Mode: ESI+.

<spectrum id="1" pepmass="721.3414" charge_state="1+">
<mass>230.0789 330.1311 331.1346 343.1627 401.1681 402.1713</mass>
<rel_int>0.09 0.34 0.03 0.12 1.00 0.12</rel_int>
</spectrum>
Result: Tentative formulas, best first: C36H50N4NaO10+ (100% of fragment height). RT 256 s.

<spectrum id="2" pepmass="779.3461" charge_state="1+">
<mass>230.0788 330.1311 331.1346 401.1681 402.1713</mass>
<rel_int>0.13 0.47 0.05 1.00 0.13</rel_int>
<ion>"C11H13NNaO3+" "C16H21NNaO5+" "" "" ""</ion>
</spectrum>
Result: Likely formula C19H26N2O6 ([2M+Na]+, ion C38H52N4NaO12+). Another ion of the same compound would help confirm this. Confidence 0.88. RT 257 s.

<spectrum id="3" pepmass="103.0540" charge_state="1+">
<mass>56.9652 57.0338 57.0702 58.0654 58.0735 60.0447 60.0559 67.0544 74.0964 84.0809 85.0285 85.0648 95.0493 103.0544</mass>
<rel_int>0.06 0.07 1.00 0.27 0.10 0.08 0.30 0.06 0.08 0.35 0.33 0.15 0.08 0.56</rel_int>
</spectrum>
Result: Small ions: 67.0544 C5H7+. RT 264 s.

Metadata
Species: Alternaria
MS platform: Q Exactive
Sample: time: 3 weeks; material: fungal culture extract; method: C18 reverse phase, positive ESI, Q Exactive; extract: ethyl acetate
Study: Chemical and Genetic Fungal Diversity
Keywords: LCMS, ALTERNARIA
